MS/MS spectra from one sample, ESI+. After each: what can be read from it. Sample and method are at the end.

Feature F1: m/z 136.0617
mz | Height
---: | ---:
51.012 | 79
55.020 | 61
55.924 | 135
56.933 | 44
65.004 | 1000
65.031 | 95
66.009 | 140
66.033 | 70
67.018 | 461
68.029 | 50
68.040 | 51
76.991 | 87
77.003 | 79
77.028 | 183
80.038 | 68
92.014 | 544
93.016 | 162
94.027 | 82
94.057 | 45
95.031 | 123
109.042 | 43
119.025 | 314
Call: Tentative composition C5H6N5+. This scan alone may not settle the call. Much of the strong signal is not assigned to this ion. RT = 49 s

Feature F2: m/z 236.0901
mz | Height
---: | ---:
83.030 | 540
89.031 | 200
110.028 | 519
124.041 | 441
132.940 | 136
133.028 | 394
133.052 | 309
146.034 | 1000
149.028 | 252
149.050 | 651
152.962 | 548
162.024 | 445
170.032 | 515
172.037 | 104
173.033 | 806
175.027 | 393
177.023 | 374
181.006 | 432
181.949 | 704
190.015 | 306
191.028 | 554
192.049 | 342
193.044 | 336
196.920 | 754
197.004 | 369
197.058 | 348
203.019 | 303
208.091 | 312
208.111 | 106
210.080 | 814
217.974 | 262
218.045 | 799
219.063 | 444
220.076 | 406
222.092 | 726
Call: Composition C12H14NO4+; not identified further. This scan alone may not settle the call. RT = 52 s

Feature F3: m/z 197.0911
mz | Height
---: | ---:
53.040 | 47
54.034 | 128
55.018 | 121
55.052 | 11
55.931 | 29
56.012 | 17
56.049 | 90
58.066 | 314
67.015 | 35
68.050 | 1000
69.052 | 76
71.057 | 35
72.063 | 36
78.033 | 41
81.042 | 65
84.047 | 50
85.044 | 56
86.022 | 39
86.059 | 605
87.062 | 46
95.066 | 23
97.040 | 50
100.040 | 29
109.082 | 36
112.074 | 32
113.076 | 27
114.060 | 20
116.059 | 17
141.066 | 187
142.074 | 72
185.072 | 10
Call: Likely formula C9H12N2O3 ([M+H]+, ion C9H13N2O3+). RT = 46 s.
Annotated peaks: 53.040: C4H5+ (C5H8N2O3 lost); 54.034: C3H4N+ (C6H9NO3 lost); 55.018: C3H3O+ (C6H10N2O2 lost); 56.049: C3H6N+ (C6H7NO3 lost); 58.066: C3H8N+ (C6H5NO3 lost); 68.050: C4H6N+ (C5H7NO3 lost); 78.033: C5H4N+ (C4H9NO3 lost); 86.059: C4H8NO+ (C5H5NO2 lost); 97.040: C4H5N2O+ (C5H8O2 lost); 141.066: C6H9N2O2+ (C3H4O lost)
Chance of each structure for C9H12N2O3 [M+H]+: C=CCN1C(=O)N2CCCC2(O)C1=O: 0.04; C=CCN1C(=O)C2CC(O)CN2C1=O (in silico): 0.03; C=CC1NC(=O)C2CC(O)CN2C1=O (in silico): 0.03; O=C1C2CC(O)CN2C(=O)N1C1CC1 (in silico): 0.03; not listed: 0.87

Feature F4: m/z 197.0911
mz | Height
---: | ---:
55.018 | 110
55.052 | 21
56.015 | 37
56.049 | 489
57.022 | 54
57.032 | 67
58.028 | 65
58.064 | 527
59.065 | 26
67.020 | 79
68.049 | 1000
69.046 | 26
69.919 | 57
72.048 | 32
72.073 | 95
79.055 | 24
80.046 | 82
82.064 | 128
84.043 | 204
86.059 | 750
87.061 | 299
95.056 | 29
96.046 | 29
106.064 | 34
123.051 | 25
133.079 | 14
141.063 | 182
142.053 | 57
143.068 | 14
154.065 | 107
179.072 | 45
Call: Likely formula C9H12N2O3 ([M+H]+, ion C9H13N2O3+). RT = 44 s.
Annotated peaks: 55.018: C3H3O+ (C6H10N2O2 lost); 56.049: C3H6N+ (C6H7NO3 lost); 57.032: C3H5O+ (C6H8N2O2 lost); 58.028: C2H4NO+ (C7H9NO2 lost); 58.064: C3H8N+ (C6H5NO3 lost); 68.049: C4H6N+ (C5H7NO3 lost); 82.064: C5H8N+ (C4H5NO3 lost); 84.043: C4H6NO+ (C5H7NO2 lost); 86.059: C4H8NO+ (C5H5NO2 lost)
Chance of each structure for C9H12N2O3 [M+H]+: C=CCN1C(=O)N2CCCC2(O)C1=O: 0.04; C=CCN1C(=O)C2CC(O)CN2C1=O (in silico): 0.03; C=CC1NC(=O)C2CC(O)CN2C1=O (in silico): 0.03; O=C1C2CC(O)CN2C(=O)N1C1CC1 (in silico): 0.03; not listed: 0.87

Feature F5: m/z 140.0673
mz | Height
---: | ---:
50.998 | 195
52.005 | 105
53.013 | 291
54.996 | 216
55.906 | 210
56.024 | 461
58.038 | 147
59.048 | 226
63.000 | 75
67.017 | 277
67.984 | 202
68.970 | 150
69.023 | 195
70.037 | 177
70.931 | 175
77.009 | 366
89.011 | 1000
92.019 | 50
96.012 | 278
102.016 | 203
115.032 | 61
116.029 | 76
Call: Tentative composition C5H11NNaO2+. This scan alone may not settle the call. Much of the strong signal is not assigned to this ion. RT = 52 s

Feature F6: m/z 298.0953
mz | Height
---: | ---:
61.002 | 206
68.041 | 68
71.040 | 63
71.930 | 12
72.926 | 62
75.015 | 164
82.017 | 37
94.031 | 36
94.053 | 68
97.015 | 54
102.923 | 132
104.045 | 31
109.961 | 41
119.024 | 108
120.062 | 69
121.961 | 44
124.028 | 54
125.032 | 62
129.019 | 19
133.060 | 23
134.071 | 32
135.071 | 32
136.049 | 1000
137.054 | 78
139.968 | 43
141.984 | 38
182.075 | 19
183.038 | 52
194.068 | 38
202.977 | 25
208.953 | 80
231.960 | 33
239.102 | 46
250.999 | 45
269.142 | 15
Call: [M+H]+ of C11H15N5O3S, probably 5'-methylthioadenosine, CSCC1OC(n2cnc3c(N)ncnc32)C(O)C1O. This scan alone may not settle the call. RT = 49 s.
Annotated peaks: 136.049: C6H6N3O+ (C5H10N2O2S lost)
Chance of each structure for C11H15N5O3S [M+H]+: 5'-methylthioadenosine, CSCC1OC(n2cnc3c(N)ncnc32)C(O)C1O: 0.89; not listed: 0.11

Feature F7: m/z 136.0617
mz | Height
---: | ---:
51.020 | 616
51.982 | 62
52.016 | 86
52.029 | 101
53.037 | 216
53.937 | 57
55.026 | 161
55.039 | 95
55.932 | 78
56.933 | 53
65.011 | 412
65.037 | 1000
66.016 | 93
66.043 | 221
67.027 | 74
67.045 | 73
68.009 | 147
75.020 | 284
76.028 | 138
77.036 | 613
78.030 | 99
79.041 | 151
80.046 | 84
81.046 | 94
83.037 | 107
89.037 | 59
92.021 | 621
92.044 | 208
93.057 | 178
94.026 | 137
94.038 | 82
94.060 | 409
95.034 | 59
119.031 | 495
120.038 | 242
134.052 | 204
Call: Tentative composition C5H6N5+. Much of the strong signal is not assigned to this ion. RT = 50 s

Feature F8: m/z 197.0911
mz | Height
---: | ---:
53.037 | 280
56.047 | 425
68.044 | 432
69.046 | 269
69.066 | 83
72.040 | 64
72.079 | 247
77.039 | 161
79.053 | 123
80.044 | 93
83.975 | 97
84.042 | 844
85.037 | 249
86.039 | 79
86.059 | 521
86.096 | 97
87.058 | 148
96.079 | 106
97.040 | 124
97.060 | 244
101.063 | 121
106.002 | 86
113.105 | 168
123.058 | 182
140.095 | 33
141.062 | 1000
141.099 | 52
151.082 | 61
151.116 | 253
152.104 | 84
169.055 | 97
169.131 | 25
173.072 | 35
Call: By mass alone: 97.040 C4H5N2O+, 86.096 C5H12N+, 86.059 C4H8NO+, 77.039 C6H5+, 69.046 C3H5N2+. RT = 50 s

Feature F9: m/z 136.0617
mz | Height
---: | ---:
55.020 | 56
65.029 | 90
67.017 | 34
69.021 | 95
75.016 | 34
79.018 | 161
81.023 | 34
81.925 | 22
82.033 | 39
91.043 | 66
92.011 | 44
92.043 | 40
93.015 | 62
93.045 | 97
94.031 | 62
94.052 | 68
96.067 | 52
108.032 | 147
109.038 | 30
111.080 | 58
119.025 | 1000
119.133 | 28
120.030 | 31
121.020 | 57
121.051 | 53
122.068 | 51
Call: Tentative composition C5H6N5+. This scan alone may not settle the call. RT = 49 s

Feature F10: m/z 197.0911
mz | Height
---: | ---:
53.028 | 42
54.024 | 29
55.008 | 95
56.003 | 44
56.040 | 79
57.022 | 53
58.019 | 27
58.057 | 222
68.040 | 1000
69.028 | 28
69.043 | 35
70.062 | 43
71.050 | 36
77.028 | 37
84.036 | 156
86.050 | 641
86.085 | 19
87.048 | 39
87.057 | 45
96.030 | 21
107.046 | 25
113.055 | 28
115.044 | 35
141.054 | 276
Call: Tentative composition C9H13N2O3+. This scan alone may not settle the call. Much of the strong signal is not assigned to this ion. RT = 49 s

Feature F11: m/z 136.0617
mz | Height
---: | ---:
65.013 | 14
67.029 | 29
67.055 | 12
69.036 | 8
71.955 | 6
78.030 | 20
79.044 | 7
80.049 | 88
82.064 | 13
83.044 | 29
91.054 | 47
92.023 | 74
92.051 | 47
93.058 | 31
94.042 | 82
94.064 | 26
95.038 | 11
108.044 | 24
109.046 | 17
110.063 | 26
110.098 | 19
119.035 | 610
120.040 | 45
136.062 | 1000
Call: Composition C5H6N5+; not identified further. This scan alone may not settle the call. RT = 46 s.
Annotated peaks: 67.029: C3H3N2+ (C2H3N3 lost); 92.023: C4H2N3+ (CH4N2 lost); 119.035: C5H3N4+ (NH3 lost); 136.062: C5H6N5+ (precursor)

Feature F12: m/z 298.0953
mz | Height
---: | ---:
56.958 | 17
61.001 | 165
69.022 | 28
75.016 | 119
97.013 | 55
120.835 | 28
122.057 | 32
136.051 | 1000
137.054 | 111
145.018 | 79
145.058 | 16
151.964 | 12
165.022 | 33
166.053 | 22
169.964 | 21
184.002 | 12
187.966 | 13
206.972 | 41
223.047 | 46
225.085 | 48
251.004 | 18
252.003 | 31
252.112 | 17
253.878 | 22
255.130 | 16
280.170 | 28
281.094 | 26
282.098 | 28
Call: [M+H]+ of C11H15N5O3S, probably 5'-methylthioadenosine, CSCC1OC(n2cnc3c(N)ncnc32)C(O)C1O. This scan alone may not settle the call. RT = 49 s.
Annotated peaks: 136.051: C6H6N3O+ (C5H10N2O2S lost)
Chance of each structure for C11H15N5O3S [M+H]+: 5'-methylthioadenosine, CSCC1OC(n2cnc3c(N)ncnc32)C(O)C1O: 0.89; not listed: 0.11

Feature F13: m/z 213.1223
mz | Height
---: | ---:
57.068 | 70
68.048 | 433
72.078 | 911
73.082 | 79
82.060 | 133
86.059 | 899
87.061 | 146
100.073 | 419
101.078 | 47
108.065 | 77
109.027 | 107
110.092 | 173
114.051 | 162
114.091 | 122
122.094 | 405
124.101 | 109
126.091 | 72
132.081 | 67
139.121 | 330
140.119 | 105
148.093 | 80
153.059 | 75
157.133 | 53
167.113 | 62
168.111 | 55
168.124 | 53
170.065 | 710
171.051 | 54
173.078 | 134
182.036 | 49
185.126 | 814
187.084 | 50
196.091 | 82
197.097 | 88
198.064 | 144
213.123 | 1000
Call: Likely formula C10H16N2O3 ([M+H]+, ion C10H17N2O3+). RT = 41 s

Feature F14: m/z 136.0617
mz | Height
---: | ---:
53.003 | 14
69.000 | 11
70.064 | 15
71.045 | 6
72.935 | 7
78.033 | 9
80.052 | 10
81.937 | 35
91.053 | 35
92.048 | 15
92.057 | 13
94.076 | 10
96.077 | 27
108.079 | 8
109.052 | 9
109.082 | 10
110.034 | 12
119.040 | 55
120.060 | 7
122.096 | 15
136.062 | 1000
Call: Composition C5H6N5+; not identified further. This scan alone may not settle the call. RT = 43 s

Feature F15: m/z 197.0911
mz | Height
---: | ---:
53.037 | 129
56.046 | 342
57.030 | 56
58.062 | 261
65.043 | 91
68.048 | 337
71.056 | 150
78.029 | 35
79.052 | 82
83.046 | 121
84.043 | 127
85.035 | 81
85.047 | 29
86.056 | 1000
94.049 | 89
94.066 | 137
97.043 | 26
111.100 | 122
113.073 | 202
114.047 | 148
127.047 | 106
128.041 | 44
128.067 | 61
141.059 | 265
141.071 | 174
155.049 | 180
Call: Tentative composition C9H13N2O3+. Much of the strong signal is not assigned to this ion. RT = 50 s

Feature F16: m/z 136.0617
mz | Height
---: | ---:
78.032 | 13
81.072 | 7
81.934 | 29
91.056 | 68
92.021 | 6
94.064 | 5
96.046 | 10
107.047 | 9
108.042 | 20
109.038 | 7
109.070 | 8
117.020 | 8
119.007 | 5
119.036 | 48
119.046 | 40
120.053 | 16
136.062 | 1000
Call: Composition C5H6N5+; not identified further. This scan alone may not settle the call. RT = 44 s

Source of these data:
Organism or sample type: Antarctic bacteria
Acquired on: Agilent QTOF
Study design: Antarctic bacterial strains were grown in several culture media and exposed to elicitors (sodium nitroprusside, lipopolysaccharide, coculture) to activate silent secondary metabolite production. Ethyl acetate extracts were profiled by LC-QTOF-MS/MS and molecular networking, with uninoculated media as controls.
Medium: YEME
Treatment: sodium nitroprusside (SNP)
Data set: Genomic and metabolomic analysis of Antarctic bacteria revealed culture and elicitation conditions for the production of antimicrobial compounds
